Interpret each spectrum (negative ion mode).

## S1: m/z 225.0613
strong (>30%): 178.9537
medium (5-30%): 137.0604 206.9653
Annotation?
The ion is C7H13O8-. A better scan would help confirm this. Much of the strong signal is not assigned to this ion. RT = 1084 s Energy setting: 35.

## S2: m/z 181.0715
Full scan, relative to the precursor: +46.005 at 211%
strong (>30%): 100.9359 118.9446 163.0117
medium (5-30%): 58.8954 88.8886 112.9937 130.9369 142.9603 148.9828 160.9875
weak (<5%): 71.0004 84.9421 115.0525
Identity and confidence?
The ion is C6H13O6-. A better scan would help confirm this. Much of the strong signal is not assigned to this ion. RT = 1125 s Energy setting: 35.

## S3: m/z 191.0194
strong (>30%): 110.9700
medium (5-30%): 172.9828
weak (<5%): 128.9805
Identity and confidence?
The ion is C6H7O7-. A better scan would help confirm this. Much of the strong signal is not assigned to this ion. RT = 1093 s Energy setting: 35.

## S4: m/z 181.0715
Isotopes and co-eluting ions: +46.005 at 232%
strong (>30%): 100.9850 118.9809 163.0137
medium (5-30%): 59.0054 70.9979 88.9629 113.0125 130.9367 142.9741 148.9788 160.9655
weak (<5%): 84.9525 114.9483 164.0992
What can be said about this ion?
The ion is C6H13O6-. A better scan would help confirm this. Much of the strong signal is not assigned to this ion. RT = 1128 s Energy setting: 35.

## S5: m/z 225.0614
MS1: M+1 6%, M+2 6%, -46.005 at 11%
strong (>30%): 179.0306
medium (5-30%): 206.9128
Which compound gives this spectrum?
Best ion formula, uncertain: C7H13O8-. A better scan would help confirm this. Much of the strong signal is not assigned to this ion. RT = 1123 s Energy setting: 35.

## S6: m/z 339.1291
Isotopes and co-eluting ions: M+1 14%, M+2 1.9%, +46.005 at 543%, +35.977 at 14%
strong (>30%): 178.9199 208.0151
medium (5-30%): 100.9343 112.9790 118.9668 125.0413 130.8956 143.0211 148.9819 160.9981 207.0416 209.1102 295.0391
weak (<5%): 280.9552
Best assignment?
Best ion formula, uncertain: C13H23O10-. This ion alone may not settle the call. Much of the strong signal is not assigned to this ion. RT = 1155 s Energy setting: 35.

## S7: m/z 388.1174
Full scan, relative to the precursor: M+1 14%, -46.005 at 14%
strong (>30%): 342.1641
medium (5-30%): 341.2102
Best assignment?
Best ion formula, uncertain: C13H23O13-. What was isolated is the M+1 isotope of that ion. RT = 1145 s Energy setting: 35.

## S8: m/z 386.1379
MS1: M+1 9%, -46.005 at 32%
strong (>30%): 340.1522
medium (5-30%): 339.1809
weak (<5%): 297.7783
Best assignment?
Ranked ion formulas (unconfirmed): C17H25NO7P- (56% of fragment height). RT = 1108 s Energy setting: 35.

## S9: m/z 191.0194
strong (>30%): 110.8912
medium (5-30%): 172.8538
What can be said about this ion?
The ion is C6H7O7-. A better scan would help confirm this. Much of the strong signal is not assigned to this ion. RT = 1096 s Energy setting: 35.

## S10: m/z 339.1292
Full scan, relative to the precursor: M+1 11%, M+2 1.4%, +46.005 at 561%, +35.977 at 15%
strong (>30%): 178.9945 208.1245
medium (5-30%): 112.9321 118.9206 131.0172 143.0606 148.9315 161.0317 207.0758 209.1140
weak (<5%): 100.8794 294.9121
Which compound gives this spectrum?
Best ion formula, uncertain: C13H23O10-. This ion alone may not settle the call. Much of the strong signal is not assigned to this ion. RT = 1160 s Energy setting: 35.

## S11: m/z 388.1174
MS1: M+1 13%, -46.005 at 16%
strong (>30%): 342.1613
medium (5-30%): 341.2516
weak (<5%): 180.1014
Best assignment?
Best ion formula, uncertain: C13H23O13-. What was isolated is the M+1 isotope of that ion. RT = 1104 s Energy setting: 35.

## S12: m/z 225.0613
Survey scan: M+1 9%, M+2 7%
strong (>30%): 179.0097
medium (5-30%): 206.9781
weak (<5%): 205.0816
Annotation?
Best ion formula, uncertain: C7H13O8-. A better scan would help confirm this. Much of the strong signal is not assigned to this ion. RT = 1161 s Energy setting: 35.

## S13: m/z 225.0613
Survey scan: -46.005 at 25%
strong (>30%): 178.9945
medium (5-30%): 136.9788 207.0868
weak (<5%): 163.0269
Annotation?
Best ion formula, uncertain: C7H13O8-. A better scan would help confirm this. Much of the strong signal is not assigned to this ion. RT = 1121 s Energy setting: 35.

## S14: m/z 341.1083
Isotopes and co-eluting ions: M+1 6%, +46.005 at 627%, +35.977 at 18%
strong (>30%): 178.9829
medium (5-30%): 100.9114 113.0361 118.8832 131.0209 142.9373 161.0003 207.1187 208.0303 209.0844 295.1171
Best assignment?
The ion is C12H21O11-. A better scan would help confirm this. Much of the strong signal is not assigned to this ion. RT = 1118 s Energy setting: 35.

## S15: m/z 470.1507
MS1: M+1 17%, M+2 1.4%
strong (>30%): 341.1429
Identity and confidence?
Ranked ion formulas (unconfirmed): C21H30NO7P2- (65% of fragment height). RT = 1145 s Energy setting: 35.

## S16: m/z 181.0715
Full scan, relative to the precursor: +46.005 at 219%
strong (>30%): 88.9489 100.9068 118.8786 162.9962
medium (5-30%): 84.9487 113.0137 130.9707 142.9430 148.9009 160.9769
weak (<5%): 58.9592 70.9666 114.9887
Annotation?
Best ion formula, uncertain: C6H13O6-. A better scan would help confirm this. Much of the strong signal is not assigned to this ion. RT = 1090 s Energy setting: 35.

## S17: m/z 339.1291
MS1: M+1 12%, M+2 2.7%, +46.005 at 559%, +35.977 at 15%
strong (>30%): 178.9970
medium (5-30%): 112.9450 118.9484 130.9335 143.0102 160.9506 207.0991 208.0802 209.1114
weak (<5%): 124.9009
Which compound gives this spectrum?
Best ion formula, uncertain: C13H23O10-. This ion alone may not settle the call. RT = 1158 s Energy setting: 35.

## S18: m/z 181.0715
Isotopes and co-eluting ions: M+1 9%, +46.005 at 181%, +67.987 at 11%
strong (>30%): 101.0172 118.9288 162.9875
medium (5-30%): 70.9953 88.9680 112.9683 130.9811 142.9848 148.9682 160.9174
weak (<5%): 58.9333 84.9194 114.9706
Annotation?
Best ion formula, uncertain: C6H13O6-. Much of the strong signal is not assigned to this ion. RT = 1094 s Energy setting: 35.

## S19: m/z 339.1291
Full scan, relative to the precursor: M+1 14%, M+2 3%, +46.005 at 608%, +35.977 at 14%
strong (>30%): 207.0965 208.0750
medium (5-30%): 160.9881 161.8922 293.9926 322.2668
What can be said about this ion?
Best ion formula, uncertain: C13H23O10-. This ion alone may not settle the call. Much of the strong signal is not assigned to this ion. RT = 1154 s Energy setting: 35.

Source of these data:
Listed for the study as a whole: Petroselinum crispum, blank sample
MS platform: LTQ-FT (Thermo Fisher Scientific)
Run details: treatment: cultivation shelf grown; organism: Petroselinum crispum; cultivar: Paramount; tissue: root
Dataset: LC-MS analysis of parsley
Repository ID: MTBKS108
